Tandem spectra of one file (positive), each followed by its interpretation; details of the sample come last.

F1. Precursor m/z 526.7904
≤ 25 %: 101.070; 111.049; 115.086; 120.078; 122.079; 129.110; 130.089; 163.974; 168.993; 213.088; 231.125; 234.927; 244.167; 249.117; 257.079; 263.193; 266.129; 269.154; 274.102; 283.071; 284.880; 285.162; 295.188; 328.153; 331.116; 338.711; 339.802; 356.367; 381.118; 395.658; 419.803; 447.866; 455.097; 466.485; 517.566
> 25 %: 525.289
By mass alone: 115.086 C5H11N2O+, 101.070 C4H9N2O+. Retention time: 9.6 min.

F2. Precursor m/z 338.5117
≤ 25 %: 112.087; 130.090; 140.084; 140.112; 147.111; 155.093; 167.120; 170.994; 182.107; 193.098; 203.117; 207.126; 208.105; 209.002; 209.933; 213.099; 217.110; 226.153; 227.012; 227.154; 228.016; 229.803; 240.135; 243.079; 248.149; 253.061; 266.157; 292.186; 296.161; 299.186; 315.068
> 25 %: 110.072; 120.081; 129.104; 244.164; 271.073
No confident match or formula. Retention time: 12.6 min.

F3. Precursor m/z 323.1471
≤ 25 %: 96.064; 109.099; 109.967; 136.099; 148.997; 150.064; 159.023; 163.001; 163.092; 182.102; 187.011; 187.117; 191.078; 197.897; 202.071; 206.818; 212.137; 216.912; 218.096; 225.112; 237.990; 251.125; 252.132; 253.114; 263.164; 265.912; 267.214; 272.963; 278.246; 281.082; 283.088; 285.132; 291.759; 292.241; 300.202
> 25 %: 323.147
Tentative composition C15H24NaO6+. This spectrum alone may not be enough to confirm it. Retention time: 2.2 min.

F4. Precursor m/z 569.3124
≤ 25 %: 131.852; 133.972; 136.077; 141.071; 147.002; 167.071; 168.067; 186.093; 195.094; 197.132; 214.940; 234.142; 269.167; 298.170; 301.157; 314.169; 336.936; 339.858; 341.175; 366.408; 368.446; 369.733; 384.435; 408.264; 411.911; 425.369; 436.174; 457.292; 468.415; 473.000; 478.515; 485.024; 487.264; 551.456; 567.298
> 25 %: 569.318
Tentative composition C24H50NaO13+. Another ion of the same compound would help confirm this. Some main peaks are unassigned, so the spectrum may be mixed. Retention time: 13.5 min.

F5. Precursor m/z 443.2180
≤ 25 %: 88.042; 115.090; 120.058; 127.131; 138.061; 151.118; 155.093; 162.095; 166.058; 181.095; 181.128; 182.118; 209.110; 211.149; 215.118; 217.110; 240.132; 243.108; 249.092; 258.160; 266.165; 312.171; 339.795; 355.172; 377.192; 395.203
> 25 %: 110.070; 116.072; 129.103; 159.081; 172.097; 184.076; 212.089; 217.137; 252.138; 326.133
By mass alone: 116.072 C5H10NO2+. Retention time: 1.5 min.

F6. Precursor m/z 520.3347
≤ 25 %: 93.045; 110.073; 115.870; 116.070; 134.090; 155.137; 158.086; 159.077; 166.064 [C12H8N+]; 175.099; 178.115; 207.124 [C9H19O5+]; 208.122; 217.125 [C14H17O2+]; 223.153 [C10H23O5+]; 226.153; 237.133 [C10H21O6+]; 241.080; 244.136 [C15H18NO2+]; 249.878; 251.149 [C11H23O6+]; 265.142 [C15H21O4+]; 265.170; 266.129; 308.163; 329.079; 336.288 [C21H38NO2+]; 346.163; 393.303; 394.124; 415.393; 467.269; 504.304 [C21H46NO12+ loss of CH4]
> 25 %: 133.087 [C6H13O3+]; 177.114 [C8H17O4+]; 503.307 [C22H47O12+ loss of NH3]
Tentative composition C22H50NO12+. (p = 0.75). Retention time: 1.4 min.

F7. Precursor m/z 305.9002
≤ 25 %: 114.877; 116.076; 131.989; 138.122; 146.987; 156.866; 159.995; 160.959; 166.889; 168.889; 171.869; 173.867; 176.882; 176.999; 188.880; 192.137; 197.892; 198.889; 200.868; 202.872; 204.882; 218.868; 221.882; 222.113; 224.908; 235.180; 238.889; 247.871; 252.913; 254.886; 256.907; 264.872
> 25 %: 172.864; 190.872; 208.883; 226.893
Candidate ion formulas, none certain: C7H5BrN3O2S2+, score 0.15. Retention time: 20.0 min.

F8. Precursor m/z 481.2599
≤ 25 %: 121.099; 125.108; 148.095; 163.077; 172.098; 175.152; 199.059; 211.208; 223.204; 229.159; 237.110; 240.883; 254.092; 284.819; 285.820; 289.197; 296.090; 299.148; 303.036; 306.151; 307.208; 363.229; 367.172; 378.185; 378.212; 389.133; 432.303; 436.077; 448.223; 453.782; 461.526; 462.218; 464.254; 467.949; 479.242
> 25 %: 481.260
By mass alone: 148.095 C6H14NO3+, 125.108 C7H13N2+. Retention time: 10.9 min.

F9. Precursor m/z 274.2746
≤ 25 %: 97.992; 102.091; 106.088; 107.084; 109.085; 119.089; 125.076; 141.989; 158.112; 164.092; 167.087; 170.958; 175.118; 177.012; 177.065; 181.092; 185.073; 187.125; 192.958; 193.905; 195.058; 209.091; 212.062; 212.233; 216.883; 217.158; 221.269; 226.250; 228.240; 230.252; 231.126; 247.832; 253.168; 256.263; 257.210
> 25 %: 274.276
Tentative composition C16H36NO2+. Retention time: 14.0 min.

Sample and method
Instrument: maXis
Study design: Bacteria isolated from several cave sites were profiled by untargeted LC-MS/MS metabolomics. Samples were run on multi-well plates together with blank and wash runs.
Sample metadata: run type: blank
Project: Cave Bacteria Metabolic Profiling
